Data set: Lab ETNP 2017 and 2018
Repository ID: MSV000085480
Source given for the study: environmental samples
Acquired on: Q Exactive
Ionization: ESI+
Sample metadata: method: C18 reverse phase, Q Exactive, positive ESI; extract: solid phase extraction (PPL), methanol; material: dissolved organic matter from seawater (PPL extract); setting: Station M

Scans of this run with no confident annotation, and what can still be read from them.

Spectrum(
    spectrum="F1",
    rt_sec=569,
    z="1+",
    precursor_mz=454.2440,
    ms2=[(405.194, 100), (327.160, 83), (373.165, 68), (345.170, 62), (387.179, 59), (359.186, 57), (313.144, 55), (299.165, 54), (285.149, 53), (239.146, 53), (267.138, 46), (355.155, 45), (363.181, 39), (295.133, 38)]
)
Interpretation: Ion C23H36NO8+, likely [M+NH4]+ of C23H32O8; structure open.
Annotated peaks: 327.160 C20H23O4+ | 345.170 C20H25O5+ | 355.155 C21H23O5+ (loss of C2H13NO3) | 359.186 C21H27O5+ (loss of C2H9NO3) | 363.181 C20H27O6+ (loss of C3H9NO2) | 373.165 C21H25O6+ (loss of C2H11NO2)

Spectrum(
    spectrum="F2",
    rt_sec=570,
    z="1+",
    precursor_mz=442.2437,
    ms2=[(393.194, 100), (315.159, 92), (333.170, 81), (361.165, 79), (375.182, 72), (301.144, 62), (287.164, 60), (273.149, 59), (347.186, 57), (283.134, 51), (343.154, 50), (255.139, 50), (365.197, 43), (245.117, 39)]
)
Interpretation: Ion C22H36NO8+, likely [M+NH4]+ of C22H32O8; structure open.
Annotated peaks: 315.159 C19H23O4+ | 333.170 C19H25O5+ | 343.154 C20H23O5+ (loss of C2H13NO3) | 347.186 C20H27O5+ (loss of C2H9NO3) | 361.165 C20H25O6+ (loss of C2H11NO2) | 365.197 C20H29O6+ (loss of C2H7NO2) | 375.182 C21H27O6+ (loss of CH9NO2)

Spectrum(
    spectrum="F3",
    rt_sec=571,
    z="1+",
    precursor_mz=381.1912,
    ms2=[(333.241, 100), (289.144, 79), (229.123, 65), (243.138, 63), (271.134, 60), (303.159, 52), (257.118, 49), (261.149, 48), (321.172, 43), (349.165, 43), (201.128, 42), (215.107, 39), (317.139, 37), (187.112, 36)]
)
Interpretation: Ion C20H29O7+, likely [M+H]+ of C20H28O7; structure open.
Annotated peaks: 187.112 C13H15O+ | 201.128 C14H17O+ | 215.107 C14H15O2+ | 229.123 C15H17O2+ | 243.138 C16H19O2+ | 261.149 C16H21O3+ | 271.134 C17H19O3+ | 289.144 C17H21O4+ (loss of C3H8O3) | 303.159 C18H23O4+ (loss of C2H6O3) | 317.139 C18H21O5+ (loss of C2H8O2) | 349.165 C19H25O6+ (loss of CH4O)

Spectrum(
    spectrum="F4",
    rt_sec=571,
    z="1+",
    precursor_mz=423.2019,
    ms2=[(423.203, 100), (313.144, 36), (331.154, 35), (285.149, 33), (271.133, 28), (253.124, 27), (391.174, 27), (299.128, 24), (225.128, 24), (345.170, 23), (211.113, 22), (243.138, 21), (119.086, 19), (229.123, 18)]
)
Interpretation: Ion C22H31O8+, likely [M+H]+ of C22H30O8; structure open.
Annotated peaks: 119.086 C9H11+ | 211.113 C15H15O+ | 225.128 C16H17O+ | 229.123 C15H17O2+ | 243.138 C16H19O2+ | 271.133 C17H19O3+ | 285.149 C18H21O3+ | 313.144 C19H21O4+ | 331.154 C19H23O5+ (loss of C3H8O3) | 345.170 C20H25O5+ (loss of C2H6O3) | 423.203 C22H31O8+ (precursor)

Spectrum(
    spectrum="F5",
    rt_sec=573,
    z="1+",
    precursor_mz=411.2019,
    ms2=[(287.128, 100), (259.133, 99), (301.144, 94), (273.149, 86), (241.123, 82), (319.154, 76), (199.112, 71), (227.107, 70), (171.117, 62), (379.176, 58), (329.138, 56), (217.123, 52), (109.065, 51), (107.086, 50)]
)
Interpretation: Ion C21H31O8+, likely [M+H]+ of C21H30O8; structure open.
Annotated peaks: 107.086 C8H11+ | 109.065 C7H9O+ | 171.117 C13H15+ | 199.112 C14H15O+ | 217.123 C14H17O2+ | 259.133 C16H19O3+ | 273.149 C17H21O3+ | 301.144 C18H21O4+ | 319.154 C18H23O5+ (loss of C3H8O3) | 329.138 C19H21O5+ (loss of C2H10O3) | 379.176 C20H27O7+ (loss of CH4O)

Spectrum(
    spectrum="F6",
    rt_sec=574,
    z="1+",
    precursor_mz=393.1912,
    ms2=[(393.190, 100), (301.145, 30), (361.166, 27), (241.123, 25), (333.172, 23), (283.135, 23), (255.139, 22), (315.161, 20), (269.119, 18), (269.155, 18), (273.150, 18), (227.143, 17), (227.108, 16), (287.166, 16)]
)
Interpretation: Ion C21H29O7+, likely [M+H]+ of C21H28O7; structure open.
Annotated peaks: 227.108 C15H15O2+ | 227.143 C16H19O+ | 241.123 C16H17O2+ | 255.139 C17H19O2+ | 269.155 C18H21O2+ | 361.166 C20H25O6+ (loss of CH4O) | 393.190 C21H29O7+ (precursor)

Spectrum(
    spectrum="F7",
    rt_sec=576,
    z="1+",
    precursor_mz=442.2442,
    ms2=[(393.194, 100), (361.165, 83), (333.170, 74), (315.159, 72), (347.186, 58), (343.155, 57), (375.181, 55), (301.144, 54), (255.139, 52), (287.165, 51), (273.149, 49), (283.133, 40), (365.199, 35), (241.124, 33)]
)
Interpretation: Ion C22H36NO8+, likely [M+NH4]+ of C22H32O8; structure open.
Annotated peaks: 315.159 C19H23O4+ | 333.170 C19H25O5+ | 343.155 C20H23O5+ (loss of C2H13NO3) | 347.186 C20H27O5+ (loss of C2H9NO3) | 361.165 C20H25O6+ (loss of C2H11NO2) | 375.181 C21H27O6+ (loss of CH9NO2)

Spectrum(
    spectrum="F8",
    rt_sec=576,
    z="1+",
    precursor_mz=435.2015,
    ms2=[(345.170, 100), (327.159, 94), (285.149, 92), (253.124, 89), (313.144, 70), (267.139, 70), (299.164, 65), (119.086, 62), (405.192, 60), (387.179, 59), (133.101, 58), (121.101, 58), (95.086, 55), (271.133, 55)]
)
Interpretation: Ion C23H31O8+, likely [M+H]+ of C23H30O8; structure open.
Candidates for C23H30O8 [M+H]+, with the chance of each: 0.16 Salvinorin B methoxymethyl ether, COCOC1CC(C(=O)OC)C2(C)CCC3C(=O)OC(c4ccoc4)CC3(C)C2C1=O | 0.84 something else
Annotated peaks: 95.086 C7H11+ | 119.086 C9H11+ | 121.101 C9H13+ | 133.101 C10H13+ | 267.139 C18H19O2+ | 271.133 C17H19O3+ | 285.149 C18H21O3+ | 299.164 C19H23O3+ | 313.144 C19H21O4+ | 327.159 C20H23O4+ | 345.170 C20H25O5+ (loss of C3H6O3) | 405.192 C22H29O7+ (loss of CH2O)

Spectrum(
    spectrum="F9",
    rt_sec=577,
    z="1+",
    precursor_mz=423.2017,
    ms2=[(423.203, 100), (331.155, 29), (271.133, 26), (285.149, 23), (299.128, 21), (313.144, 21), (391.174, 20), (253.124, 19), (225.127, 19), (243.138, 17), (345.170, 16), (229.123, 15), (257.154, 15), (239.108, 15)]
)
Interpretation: Ion C22H31O8+, likely [M+H]+ of C22H30O8; structure open.
Annotated peaks: 225.127 C16H17O+ | 229.123 C15H17O2+ | 243.138 C16H19O2+ | 257.154 C17H21O2+ | 271.133 C17H19O3+ | 285.149 C18H21O3+ | 313.144 C19H21O4+ | 331.155 C19H23O5+ (loss of C3H8O3) | 345.170 C20H25O5+ (loss of C2H6O3) | 423.203 C22H31O8+ (precursor)

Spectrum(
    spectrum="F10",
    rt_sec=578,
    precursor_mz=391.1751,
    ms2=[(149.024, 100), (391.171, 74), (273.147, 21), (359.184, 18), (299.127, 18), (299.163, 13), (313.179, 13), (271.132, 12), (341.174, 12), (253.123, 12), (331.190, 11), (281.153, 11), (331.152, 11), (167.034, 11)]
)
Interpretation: Not annotated.

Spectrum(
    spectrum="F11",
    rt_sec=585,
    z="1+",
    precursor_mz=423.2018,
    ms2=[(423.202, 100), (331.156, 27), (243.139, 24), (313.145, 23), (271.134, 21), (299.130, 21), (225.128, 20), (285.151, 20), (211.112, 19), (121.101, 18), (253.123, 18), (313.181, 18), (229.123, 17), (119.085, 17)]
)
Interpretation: Best ion formula, uncertain: C22H31O8+. This ion alone may not settle the call.
Annotated peaks: 119.085 C9H11+ | 121.101 C9H13+ | 211.112 C15H15O+ | 225.128 C16H17O+ | 229.123 C15H17O2+ | 243.139 C16H19O2+ | 423.202 C22H31O8+ (precursor)

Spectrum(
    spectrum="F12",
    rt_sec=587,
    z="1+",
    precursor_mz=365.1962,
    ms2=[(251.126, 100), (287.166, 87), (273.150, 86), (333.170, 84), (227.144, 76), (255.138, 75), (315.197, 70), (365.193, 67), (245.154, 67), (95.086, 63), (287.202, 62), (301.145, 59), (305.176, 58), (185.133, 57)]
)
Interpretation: Ion C20H29O6+, likely [M+H]+ of C20H28O6; structure open.
Candidates for C20H28O6 [M+H]+, with the chance of each: 0.05 COC(=O)C12CC3(C)CC(CC=C(C)C(=O)O)(C1)CC(C(=O)OC)(C3)C2 | 0.05 COC(=O)C(C)=CC12CC3(C)CC(C(=O)OC)(C1)CC(C(=O)OC)(C3)C2 | 0.04 Penioxalicin, C=C1CC2OC(=O)C(C)C2C(C)(CC(=O)O)C1CCC(C)=C(C)C(=O)O | 0.04 COC(=O)C1(C)CCCC2(C)C(CCC3=CC(=O)OC3)OC(=O)CCC12 | 0.82 something else
Annotated peaks: 95.086 C7H11+ | 185.133 C14H17+ | 227.144 C16H19O+ | 245.154 C16H21O2+ | 255.138 C17H19O2+ | 273.150 C17H21O3+ (loss of C3H8O3) | 287.202 C19H27O2+ (loss of CH2O4) | 301.145 C18H21O4+ (loss of C2H8O2) | 305.176 C18H25O4+ (loss of C2H4O2) | 333.170 C19H25O5+ (loss of CH4O) | 365.193 C20H29O6+ (precursor)

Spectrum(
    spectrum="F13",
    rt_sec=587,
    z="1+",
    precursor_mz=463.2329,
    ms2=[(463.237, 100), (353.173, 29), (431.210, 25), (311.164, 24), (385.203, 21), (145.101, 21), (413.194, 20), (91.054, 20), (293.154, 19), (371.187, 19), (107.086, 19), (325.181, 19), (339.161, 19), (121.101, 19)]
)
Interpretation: Best ion formula, uncertain: C25H35O8+.
Annotated peaks: 91.054 C7H7+ | 107.086 C8H11+ | 121.101 C9H13+ | 145.101 C11H13+ | 311.164 C20H23O3+ | 325.181 C21H25O3+ | 371.187 C22H27O5+ (loss of C3H8O3) | 385.203 C23H29O5+ (loss of C2H6O3) | 463.237 C25H35O8+ (precursor)

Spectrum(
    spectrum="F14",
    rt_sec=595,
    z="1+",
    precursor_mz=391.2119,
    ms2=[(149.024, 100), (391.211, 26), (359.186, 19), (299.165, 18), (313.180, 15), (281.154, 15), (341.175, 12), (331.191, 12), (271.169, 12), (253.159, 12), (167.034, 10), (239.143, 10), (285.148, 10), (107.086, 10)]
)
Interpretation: Ion C22H31O6+, likely [M+H]+ of C22H30O6; structure open.
Annotated peaks: 107.086 C8H11+ | 149.024 C8H5O3+ | 167.034 C8H7O4+ | 239.143 C17H19O+ | 253.159 C18H21O+ | 271.169 C18H23O2+ | 281.154 C19H21O2+ | 285.148 C18H21O3+ | 299.165 C19H23O3+ (loss of C3H8O3) | 313.180 C20H25O3+ (loss of C2H6O3) | 331.191 C20H27O4+ (loss of C2H4O2) | 341.175 C21H25O4+ (loss of CH6O2) | 359.186 C21H27O5+ (loss of CH4O) | 391.211 C22H31O6+ (precursor)

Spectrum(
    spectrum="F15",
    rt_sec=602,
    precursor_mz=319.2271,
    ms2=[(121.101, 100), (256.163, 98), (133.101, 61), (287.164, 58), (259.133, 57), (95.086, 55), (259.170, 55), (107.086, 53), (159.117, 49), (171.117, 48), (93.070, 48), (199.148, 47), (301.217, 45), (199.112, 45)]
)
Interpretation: Ion C20H31O3+, likely [M+H]+ of C20H30O3; structure open.
Annotated peaks: 93.070 C7H9+ | 95.086 C7H11+ | 107.086 C8H11+ | 121.101 C9H13+ | 133.101 C10H13+ | 159.117 C12H15+ | 171.117 C13H15+ | 199.148 C15H19+ | 259.170 C17H23O2+ (loss of C3H8O) | 301.217 C20H29O2+ (loss of H2O)
